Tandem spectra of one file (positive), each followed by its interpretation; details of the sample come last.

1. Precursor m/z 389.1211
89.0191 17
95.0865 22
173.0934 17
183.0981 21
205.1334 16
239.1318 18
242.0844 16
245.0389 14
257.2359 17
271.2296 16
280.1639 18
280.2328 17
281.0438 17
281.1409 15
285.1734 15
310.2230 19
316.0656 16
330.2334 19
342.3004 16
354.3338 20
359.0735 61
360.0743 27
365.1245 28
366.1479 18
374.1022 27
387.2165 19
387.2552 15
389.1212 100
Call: Ion formula C20H21O8+; adduct and structure open. This scan alone may not settle the call. Some main peaks are unassigned, so the spectrum may be mixed. Eluted at 5.3 min.

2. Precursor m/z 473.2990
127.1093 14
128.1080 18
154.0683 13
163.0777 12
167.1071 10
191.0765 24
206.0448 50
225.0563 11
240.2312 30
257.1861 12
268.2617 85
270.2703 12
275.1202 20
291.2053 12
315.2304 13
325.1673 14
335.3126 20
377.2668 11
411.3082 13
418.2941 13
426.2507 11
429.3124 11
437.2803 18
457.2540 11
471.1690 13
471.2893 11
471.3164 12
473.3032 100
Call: Ion formula probably C22H46N2NaO5S+. This ion alone may not settle the call. Estimated probability 0.55. Eluted at 5.2 min.
Peak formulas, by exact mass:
  128.1080: C7H14NO+
  154.0683: C8H12NS+
  163.0777: C7H15O2S+
  167.1071: C10H15O2+
  240.2312: C15H30NO+
  268.2617: C17H34NO+
  411.3082: C22H44NaO5+
  429.3124: C21H46N2NaO3S+
  473.3032: C22H46N2NaO5S+ precursor

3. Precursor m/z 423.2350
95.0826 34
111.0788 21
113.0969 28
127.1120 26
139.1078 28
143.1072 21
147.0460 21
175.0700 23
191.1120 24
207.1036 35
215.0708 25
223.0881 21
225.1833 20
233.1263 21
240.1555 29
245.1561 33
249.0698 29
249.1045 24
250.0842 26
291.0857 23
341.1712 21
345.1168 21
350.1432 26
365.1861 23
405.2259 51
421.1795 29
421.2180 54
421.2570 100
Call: Precursor loses H2O to 405.2259. Small ions: 143.1072 C8H15O2+, 113.0969 C7H13O+. Eluted at 4.3 min.

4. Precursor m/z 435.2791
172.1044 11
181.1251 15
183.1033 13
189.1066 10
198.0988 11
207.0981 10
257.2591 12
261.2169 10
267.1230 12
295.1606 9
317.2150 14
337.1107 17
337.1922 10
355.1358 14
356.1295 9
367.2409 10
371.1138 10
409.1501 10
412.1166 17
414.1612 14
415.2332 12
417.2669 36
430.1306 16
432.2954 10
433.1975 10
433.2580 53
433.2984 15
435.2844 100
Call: Precursor loses H2O to 417.2669. Eluted at 5.4 min.

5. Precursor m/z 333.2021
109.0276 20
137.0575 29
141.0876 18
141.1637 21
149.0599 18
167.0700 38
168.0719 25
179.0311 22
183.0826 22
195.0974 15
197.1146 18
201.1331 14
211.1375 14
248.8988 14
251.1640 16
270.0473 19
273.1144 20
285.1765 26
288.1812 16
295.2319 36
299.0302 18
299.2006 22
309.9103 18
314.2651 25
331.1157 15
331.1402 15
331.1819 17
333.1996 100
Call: Precursor loses CH3NO to 288.1812. Small ions: 141.1637 C10H21+. Eluted at 4.4 min.

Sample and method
Species: Homo sapiens
Acquired on: maXis
Preparation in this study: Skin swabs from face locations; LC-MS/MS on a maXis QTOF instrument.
Sample metadata: material: facial skin swab; time: end of washout, week 4; treatment: no cleanser (washout, water only)
Title: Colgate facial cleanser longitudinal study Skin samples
